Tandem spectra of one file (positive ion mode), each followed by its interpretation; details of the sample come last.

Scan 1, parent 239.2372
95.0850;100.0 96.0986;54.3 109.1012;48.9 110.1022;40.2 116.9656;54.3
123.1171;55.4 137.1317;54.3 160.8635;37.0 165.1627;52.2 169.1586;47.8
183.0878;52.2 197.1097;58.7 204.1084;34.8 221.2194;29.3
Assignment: Tentative composition C16H31O+. Another ion of the same compound would help confirm this. Observed at 473 s.

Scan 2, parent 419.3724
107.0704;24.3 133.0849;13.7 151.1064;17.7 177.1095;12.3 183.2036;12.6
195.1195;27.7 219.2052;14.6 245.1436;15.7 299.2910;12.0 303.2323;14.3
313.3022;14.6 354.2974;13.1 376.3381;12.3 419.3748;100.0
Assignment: Tentative composition C24H51O5+. A better scan would help confirm this. Some main peaks are unassigned, so the spectrum may be mixed. Observed at 499 s.

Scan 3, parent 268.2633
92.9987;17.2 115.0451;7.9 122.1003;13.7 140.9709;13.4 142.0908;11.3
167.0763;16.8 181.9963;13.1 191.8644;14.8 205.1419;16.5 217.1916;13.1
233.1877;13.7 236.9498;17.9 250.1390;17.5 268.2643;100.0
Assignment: Tentative composition C17H34NO+. Another ion of the same compound would help confirm this. Some main peaks are unassigned, so the spectrum may be mixed. Observed at 319 s.

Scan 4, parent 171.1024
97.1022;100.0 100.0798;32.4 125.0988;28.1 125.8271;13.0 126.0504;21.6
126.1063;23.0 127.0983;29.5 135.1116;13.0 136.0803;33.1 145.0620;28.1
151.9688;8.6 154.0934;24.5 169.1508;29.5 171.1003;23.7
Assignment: Tentative composition C9H15O3+. Another ion of the same compound would help confirm this. Some main peaks are unassigned, so the spectrum may be mixed. Observed at 191 s.

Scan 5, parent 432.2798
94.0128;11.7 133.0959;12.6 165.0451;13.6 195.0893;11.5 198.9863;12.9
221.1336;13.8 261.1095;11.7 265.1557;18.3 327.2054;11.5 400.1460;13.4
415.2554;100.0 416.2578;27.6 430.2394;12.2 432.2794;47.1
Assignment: Likely Nonaethylene glycol, OCCOCCOCCOCCOCCOCCOCCOCCOCCO (C18H38O10, [M+NH4]+). Class: Organooxygen compounds. A better scan would help confirm this. Observed at 154 s.
Peak formulas, by exact mass: 221.1336 C17H17+; 415.2554 C18H39O10+ (NH3 lost); 432.2794 precursor
Possible structures for C18H38O10 [M+NH4]+ (probability): Nonaethylene glycol, OCCOCCOCCOCCOCCOCCOCCOCCOCCO, p=0.79; not listed, p=0.21

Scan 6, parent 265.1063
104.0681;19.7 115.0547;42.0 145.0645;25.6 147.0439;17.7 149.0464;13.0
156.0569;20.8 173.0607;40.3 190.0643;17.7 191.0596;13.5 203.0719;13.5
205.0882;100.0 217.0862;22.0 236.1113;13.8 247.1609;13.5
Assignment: Tentative composition C14H17O5+. Observed at 223 s.

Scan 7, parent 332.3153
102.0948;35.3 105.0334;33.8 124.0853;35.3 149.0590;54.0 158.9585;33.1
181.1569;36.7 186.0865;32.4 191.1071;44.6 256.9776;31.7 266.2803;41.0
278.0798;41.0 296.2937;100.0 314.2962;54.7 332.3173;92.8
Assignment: Tentative composition C19H42NO3+. Some main peaks are unassigned, so the spectrum may be mixed. Observed at 338 s.

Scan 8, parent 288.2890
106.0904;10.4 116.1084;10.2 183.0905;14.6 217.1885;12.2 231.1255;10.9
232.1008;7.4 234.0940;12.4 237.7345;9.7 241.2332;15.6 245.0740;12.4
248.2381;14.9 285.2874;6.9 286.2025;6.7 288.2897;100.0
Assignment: Tentative composition C17H38NO2+. A better scan would help confirm this. Observed at 291 s.

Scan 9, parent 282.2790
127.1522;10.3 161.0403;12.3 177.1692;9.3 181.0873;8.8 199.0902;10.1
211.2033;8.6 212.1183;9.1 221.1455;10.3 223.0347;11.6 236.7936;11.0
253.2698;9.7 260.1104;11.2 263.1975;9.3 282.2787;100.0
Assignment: Tentative composition C18H36NO+. A better scan would help confirm this. Observed at 332 s.

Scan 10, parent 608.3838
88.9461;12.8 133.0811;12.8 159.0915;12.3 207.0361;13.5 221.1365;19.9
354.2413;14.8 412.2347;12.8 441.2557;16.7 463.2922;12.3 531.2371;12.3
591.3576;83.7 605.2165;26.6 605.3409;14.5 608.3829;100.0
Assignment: Tentative composition C26H58NO14+. Another ion of the same compound would help confirm this. Some main peaks are unassigned, so the spectrum may be mixed. Observed at 178 s.

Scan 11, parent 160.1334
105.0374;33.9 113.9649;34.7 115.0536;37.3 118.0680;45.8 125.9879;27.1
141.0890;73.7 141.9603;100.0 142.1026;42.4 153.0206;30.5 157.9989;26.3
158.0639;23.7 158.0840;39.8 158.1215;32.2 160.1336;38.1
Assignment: Tentative composition C8H18NO2+. Some main peaks are unassigned, so the spectrum may be mixed. Observed at 81 s.

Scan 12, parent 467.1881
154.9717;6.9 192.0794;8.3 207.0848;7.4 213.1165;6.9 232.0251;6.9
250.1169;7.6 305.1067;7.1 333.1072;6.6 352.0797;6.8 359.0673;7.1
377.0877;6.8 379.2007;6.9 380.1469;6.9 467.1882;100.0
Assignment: Tentative composition C21H32NaO10+. Another ion of the same compound would help confirm this. Observed at 154 s.

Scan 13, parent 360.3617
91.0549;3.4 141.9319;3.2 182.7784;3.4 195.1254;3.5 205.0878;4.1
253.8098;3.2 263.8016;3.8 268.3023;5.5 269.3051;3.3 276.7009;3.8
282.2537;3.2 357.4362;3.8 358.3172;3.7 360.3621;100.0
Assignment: [M]+ of C25H46N; a weak lead is Cetalkonium, CCCCCCCCCCCCCCCC[N+](C)(C)Cc1ccccc1 or something close to it. Observed at 420 s.

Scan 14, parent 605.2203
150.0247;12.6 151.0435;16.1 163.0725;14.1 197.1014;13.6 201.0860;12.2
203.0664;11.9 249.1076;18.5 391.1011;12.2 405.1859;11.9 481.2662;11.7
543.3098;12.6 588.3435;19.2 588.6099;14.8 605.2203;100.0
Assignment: Tentative composition C28H38NaO13+. A better scan would help confirm this. Observed at 169 s.

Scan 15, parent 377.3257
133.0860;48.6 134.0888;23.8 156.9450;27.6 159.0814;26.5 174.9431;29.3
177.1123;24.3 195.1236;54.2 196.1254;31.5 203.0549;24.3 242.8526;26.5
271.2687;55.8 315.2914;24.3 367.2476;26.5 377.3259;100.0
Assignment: Tentative composition C21H45O5+. Some main peaks are unassigned, so the spectrum may be mixed. Observed at 436 s.

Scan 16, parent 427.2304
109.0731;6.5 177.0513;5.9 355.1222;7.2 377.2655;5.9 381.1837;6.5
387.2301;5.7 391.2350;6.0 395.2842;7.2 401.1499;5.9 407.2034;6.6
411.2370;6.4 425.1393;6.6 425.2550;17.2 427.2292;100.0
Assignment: Composition C20H36NaO8+; not identified further. Another ion of the same compound would help confirm this. Observed at 256 s.

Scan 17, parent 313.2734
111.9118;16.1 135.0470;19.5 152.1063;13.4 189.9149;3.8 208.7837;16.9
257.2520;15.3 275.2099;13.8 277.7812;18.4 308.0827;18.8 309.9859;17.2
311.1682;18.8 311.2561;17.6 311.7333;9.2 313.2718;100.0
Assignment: Tentative composition C19H37O3+. Another ion of the same compound would help confirm this. Observed at 447 s.

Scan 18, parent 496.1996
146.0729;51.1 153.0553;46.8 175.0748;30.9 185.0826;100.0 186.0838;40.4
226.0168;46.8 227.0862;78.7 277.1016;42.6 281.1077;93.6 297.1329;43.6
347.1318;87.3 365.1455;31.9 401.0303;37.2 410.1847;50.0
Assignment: Tentative composition C20H34NO13+. A better scan would help confirm this. Observed at 121 s.
Peak formulas, by exact mass: 153.0553 C8H9O3+; 175.0748 C11H11O2+; 185.0826 C9H13O4+; 227.0862 C18H11+; 297.1329 C15H21O6+; 347.1318 C15H23O9+; 365.1455 C15H25O10+

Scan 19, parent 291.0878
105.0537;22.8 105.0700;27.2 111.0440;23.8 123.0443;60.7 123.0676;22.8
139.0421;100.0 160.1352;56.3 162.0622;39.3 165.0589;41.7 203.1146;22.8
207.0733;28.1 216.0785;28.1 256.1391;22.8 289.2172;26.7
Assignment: Tentative composition C15H15O6+. Some main peaks are unassigned, so the spectrum may be mixed. Observed at 123 s.

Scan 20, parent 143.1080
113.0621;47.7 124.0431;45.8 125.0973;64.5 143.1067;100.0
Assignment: Tentative composition C8H15O2+. Observed at 84 s.

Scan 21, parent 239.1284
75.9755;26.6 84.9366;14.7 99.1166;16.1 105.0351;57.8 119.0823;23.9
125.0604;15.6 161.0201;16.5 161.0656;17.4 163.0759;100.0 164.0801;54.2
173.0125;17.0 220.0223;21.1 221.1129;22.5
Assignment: Ion C13H19O4+, likely [M+H]+ of C13H18O4; structure open. Observed at 255 s.

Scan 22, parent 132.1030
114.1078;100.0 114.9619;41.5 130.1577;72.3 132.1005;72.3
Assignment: Tentative composition C6H14NO2+. Observed at 115 s.

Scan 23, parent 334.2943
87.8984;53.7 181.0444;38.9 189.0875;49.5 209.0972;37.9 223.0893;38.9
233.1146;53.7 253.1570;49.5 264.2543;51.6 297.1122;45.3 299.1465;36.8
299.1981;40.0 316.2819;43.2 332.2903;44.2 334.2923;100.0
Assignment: Tentative composition C18H40NO4+. Another ion of the same compound would help confirm this. Some main peaks are unassigned, so the spectrum may be mixed. Observed at 302 s.

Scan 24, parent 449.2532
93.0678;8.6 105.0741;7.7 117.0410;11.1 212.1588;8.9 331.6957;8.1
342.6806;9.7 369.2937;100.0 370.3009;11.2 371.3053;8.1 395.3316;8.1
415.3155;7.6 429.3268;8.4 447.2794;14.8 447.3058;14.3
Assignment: Composition C20H42NaO7S+; not identified further. A better scan would help confirm this. Some main peaks are unassigned, so the spectrum may be mixed. Observed at 440 s.

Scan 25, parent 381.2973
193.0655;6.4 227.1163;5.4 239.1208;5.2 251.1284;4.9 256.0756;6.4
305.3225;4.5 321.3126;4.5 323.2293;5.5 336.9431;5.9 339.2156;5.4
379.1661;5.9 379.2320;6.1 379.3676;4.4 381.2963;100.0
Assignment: Composition C21H42NaO4+; not identified further. Another ion of the same compound would help confirm this. Observed at 487 s.

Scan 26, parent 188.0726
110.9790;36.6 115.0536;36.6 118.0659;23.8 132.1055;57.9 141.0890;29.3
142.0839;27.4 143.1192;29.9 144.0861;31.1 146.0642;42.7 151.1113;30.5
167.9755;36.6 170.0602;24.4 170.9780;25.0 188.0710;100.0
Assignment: Tentative composition C11H10NO2+. A better scan would help confirm this. Some main peaks are unassigned, so the spectrum may be mixed. Observed at 35 s.

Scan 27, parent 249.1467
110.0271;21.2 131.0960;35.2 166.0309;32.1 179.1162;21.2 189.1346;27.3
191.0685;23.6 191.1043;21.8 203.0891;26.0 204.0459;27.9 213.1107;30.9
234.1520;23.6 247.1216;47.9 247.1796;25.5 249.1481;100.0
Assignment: Tentative composition C13H22NaO3+. Another ion of the same compound would help confirm this. Some main peaks are unassigned, so the spectrum may be mixed. Observed at 212 s.

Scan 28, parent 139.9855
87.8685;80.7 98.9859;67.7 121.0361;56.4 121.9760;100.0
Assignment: Likely inorganic or metal-containing ion. Observed at 40 s.

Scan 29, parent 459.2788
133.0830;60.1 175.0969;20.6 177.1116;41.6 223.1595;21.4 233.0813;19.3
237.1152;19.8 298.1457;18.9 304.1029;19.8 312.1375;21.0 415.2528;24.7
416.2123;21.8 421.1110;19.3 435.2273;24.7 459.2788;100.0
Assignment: Tentative composition C20H43O11+. Some main peaks are unassigned, so the spectrum may be mixed. Observed at 164 s.

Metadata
Organism or sample type: Homo sapiens
Instrument: maXis
Extract: ethanol-water (1:1)
Clinical group: healthy
Material: skin swab
Method: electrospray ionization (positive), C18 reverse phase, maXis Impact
Study: 3D molecular analysis of skin surface -man -Woman. MS/MS Data
MassIVE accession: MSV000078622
